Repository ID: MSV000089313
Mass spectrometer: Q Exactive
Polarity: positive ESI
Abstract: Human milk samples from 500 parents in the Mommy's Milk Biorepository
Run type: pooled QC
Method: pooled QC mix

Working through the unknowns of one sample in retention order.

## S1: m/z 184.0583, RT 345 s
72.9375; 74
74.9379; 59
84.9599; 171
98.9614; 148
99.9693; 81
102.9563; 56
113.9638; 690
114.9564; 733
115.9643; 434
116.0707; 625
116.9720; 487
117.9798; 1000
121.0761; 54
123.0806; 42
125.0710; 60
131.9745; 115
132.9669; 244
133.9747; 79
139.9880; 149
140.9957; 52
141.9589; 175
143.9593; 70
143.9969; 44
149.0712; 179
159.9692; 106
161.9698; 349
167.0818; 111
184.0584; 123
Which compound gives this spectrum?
Best ion formula, uncertain: C6H11NNaO4+. A better scan would help confirm this. Much of the strong signal is not assigned to this ion.

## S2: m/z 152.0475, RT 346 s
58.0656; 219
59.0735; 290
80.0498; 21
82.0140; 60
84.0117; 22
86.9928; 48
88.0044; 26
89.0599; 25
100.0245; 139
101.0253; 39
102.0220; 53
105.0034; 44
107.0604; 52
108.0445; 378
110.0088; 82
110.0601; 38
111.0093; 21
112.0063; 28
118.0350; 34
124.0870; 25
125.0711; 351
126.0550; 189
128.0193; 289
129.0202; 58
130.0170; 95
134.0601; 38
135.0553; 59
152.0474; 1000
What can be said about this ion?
Ion formula C6H11KNO+; adduct and structure open. Another ion of the same compound would help confirm this.

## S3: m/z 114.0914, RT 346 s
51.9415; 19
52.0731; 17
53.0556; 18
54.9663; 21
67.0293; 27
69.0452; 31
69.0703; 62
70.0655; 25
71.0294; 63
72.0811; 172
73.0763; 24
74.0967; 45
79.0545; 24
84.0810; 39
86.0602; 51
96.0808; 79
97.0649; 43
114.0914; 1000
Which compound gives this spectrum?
Precursor loses H2O to 96.0808, C2H4 to 86.0602, C2H2O to 72.0811, CH3NO to 69.0703. C6H12NO+; most likely C6H11NO as [M+H]+. No structure assigned. (p = 0.83).
Ranked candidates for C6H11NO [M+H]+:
- 3-iminohexan-2-one, CCCC(=N)C(C)=O 0.08
- 2-Acetylpyrrolidine, CC(=O)C1CCCN1 0.05
- 5-iminohexan-2-one, CC(=N)CCC(C)=O 0.03
- something else 0.84

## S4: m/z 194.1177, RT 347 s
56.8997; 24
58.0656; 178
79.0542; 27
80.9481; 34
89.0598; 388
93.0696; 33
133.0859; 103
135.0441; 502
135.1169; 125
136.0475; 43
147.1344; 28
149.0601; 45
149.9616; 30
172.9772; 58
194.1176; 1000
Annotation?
Precursor loses C3H9N to 135.0441. Best ion formula, uncertain: C11H16NO2+. (p = 0.80).
Ranked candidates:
- (3-carboxyphenyl)methyl-trimethylazanium, C[N+](C)(C)Cc1cccc(C(=O)O)c1 as [M]+ 0.30
- (4-carboxyphenyl)methyl-trimethylazanium, C[N+](C)(C)Cc1ccc(C(=O)O)cc1 as [M]+ 0.17
- 1,3-Benzodioxolylbutanamine, CCC(N)Cc1ccc2c(c1)OCO2 as [M+H]+ 0.07
- something else 0.46

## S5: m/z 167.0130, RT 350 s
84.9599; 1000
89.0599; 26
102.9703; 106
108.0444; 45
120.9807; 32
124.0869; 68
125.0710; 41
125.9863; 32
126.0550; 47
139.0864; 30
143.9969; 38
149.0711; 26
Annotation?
Likely calcium adduct ion: CaC5H7N2O2+. (p = 0.65)

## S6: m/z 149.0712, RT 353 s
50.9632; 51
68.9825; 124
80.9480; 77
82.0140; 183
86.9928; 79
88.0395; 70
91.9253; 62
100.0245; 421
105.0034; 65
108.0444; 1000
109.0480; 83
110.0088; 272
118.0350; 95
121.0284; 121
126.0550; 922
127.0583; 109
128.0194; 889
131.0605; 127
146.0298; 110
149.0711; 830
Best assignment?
Precursor loses H2O to 131.0605. Best ion formula, uncertain: C8H9N2O+. Much of the strong signal is not assigned to this ion.

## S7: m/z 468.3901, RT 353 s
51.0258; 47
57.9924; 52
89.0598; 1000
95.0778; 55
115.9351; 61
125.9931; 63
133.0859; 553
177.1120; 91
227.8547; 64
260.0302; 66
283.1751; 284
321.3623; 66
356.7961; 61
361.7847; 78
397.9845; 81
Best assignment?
C24H54NO7+; most likely C24H50O7 as [M+NH4]+. No structure assigned. Class: Organooxygen compounds. (p = 0.75).
Ranked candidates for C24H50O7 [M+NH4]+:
- Hexaethylene glycol monododecyl ether, CCCCCCCCCCCCOCCOCCOCCOCCOCCOCCO 0.14
- CCCCCCCCCCC(C)OCCOCCOCCOCCOCCOCCO (in silico) 0.10
- CC(C)CC(C)CC(CC(C)C)OCCOCCOCCOCCOCCOCCO 0.05
- something else 0.71

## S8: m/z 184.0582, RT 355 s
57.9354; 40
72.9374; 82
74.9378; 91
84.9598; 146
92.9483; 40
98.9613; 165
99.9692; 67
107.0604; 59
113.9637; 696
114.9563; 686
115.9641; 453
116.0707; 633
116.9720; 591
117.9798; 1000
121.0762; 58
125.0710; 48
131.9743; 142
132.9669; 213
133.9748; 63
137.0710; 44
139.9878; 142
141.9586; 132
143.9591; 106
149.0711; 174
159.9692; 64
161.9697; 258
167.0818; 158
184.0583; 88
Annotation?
Best ion formula, uncertain: C6H11NNaO4+. A better scan would help confirm this. Much of the strong signal is not assigned to this ion.

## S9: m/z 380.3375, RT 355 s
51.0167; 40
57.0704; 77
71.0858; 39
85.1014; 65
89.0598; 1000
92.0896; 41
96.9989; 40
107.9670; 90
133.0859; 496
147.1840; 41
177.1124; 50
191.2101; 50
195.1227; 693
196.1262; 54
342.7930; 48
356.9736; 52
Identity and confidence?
Tentatively 3,6,9,12-Tetraoxatetracosan-1-ol, CCCCCCCCCCCCOCCOCCOCCOCCO or a related isomer (C20H42O5, [M+NH4]+). Class: Organooxygen compounds. (p = 0.68).
Ranked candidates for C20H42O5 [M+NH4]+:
- 3,6,9,12-Tetraoxatetracosan-1-ol, CCCCCCCCCCCCOCCOCCOCCOCCO 0.68
- 2-[2-[2-(2-dodecan-2-yloxyethoxy)ethoxy]ethoxy]ethanol, CCCCCCCCCCC(C)OCCOCCOCCOCCO 0.09
- 2-[2-[2-(2-dodecan-3-yloxyethoxy)ethoxy]ethoxy]ethanol, CCCCCCCCCC(CC)OCCOCCOCCOCCO 0.06
- something else 0.17

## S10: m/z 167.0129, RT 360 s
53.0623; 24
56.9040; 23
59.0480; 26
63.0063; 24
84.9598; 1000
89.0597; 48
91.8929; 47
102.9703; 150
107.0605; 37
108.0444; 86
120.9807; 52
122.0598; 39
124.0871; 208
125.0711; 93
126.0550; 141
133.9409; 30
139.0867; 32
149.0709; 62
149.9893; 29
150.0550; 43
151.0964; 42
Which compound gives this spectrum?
Likely calcium adduct ion: CaC5H7N2O2+. (p = 0.65)

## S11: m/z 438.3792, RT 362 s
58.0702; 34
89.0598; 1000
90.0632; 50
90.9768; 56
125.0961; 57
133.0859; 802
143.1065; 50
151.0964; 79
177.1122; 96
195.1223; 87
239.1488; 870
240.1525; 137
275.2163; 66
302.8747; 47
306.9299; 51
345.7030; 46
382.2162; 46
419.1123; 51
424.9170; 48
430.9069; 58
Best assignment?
C23H52NO6+; most likely C23H48O6 as [M+NH4]+. No structure assigned. Class: Organooxygen compounds. (p = 0.89).
Ranked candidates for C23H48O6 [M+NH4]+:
- 2-[2-[2-[2-(2-tridecoxyethoxy)ethoxy]ethoxy]ethoxy]ethanol, CCCCCCCCCCCCCOCCOCCOCCOCCOCCO 0.13
- CCCCCCCCCCCC(C)OCCOCCOCCOCCOCCO (in silico) 0.08
- CCCCCCCC(CCCCC)OCCOCCOCCOCCOCCO 0.03
- something else 0.76

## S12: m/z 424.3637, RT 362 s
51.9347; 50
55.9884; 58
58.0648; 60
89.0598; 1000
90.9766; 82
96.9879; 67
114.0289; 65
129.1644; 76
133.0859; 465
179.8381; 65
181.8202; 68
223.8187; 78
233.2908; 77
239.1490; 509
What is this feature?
Tentatively Laureth-5, CCCCCCCCCCCCOCCOCCOCCOCCOCCO or a related isomer (C22H46O6, [M+NH4]+). Class: Organooxygen compounds. (p = 0.67).
Ranked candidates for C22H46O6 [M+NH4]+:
- Laureth-5, CCCCCCCCCCCCOCCOCCOCCOCCOCCO 0.67
- CCCCCCCCCCC(C)OCCOCCOCCOCCOCCO 0.06
- something else 0.27

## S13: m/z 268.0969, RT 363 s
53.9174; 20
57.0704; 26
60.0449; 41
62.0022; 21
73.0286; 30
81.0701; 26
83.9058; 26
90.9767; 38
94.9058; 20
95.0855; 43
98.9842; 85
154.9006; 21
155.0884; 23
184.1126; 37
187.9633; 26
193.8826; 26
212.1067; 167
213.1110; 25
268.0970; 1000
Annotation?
Ion formula C16H14NO3+; adduct and structure open.

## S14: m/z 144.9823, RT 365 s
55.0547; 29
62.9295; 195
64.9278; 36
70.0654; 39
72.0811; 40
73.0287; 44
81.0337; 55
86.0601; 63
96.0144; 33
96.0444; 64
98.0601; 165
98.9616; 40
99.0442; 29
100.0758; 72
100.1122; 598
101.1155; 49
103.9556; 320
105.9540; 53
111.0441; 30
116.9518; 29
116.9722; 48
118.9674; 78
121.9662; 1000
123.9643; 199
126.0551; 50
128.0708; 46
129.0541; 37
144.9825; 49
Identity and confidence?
Reads as inorganic or metal-containing ion. A better scan would help confirm this. (p = 0.78)

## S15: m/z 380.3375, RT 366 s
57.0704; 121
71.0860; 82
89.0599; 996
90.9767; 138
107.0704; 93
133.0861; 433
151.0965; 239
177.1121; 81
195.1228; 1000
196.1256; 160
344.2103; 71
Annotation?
Tentatively 3,6,9,12-Tetraoxatetracosan-1-ol, CCCCCCCCCCCCOCCOCCOCCOCCO or a related isomer (C20H42O5, [M+NH4]+). Class: Organooxygen compounds. (p = 0.69).
Ranked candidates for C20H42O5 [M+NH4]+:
- 3,6,9,12-Tetraoxatetracosan-1-ol, CCCCCCCCCCCCOCCOCCOCCOCCO 0.69
- 2-[2-[2-(2-dodecan-2-yloxyethoxy)ethoxy]ethoxy]ethanol, CCCCCCCCCCC(C)OCCOCCOCCOCCO 0.09
- 2-[2-[2-(2-dodecan-3-yloxyethoxy)ethoxy]ethoxy]ethanol, CCCCCCCCCC(CC)OCCOCCOCCOCCO 0.06
- something else 0.16

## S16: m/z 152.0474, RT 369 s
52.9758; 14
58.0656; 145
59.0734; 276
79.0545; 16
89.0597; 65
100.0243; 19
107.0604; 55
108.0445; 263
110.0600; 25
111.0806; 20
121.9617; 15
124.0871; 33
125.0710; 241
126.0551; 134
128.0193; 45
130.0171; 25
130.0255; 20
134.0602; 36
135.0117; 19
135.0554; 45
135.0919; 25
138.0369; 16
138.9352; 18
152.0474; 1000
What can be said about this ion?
Ion formula C6H11KNO+; adduct and structure open. Another ion of the same compound would help confirm this.

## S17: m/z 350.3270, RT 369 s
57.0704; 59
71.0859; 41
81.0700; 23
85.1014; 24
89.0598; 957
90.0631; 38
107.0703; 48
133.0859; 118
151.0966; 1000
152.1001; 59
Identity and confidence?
Tentatively 2-[2-(2-tridecoxyethoxy)ethoxy]ethanol, CCCCCCCCCCCCCOCCOCCOCCO or a related isomer (C19H40O4, [M+NH4]+). Class: Organooxygen compounds. (p = 0.57).
Ranked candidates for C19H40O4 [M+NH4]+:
- 2-[2-(2-tridecoxyethoxy)ethoxy]ethanol, CCCCCCCCCCCCCOCCOCCOCCO 0.57
- 2-[2-[2-(11-methyldodecoxy)ethoxy]ethoxy]ethanol, CC(C)CCCCCCCCCCOCCOCCOCCO 0.07
- something else 0.36

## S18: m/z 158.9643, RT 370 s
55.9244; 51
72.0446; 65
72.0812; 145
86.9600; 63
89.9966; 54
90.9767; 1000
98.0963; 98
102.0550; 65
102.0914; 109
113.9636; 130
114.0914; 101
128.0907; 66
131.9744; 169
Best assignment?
Reads as inorganic or metal-containing ion. (p = 0.80)

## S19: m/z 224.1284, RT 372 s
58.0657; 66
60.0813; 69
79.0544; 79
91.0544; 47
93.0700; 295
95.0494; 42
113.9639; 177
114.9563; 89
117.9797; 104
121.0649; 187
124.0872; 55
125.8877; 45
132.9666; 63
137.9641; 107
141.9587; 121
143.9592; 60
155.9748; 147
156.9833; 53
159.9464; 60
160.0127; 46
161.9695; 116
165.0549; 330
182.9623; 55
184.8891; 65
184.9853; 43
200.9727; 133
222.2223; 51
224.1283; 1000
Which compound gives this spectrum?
Precursor loses C3H9N to 165.0549. Ion formula C12H18NO3+; adduct and structure open.
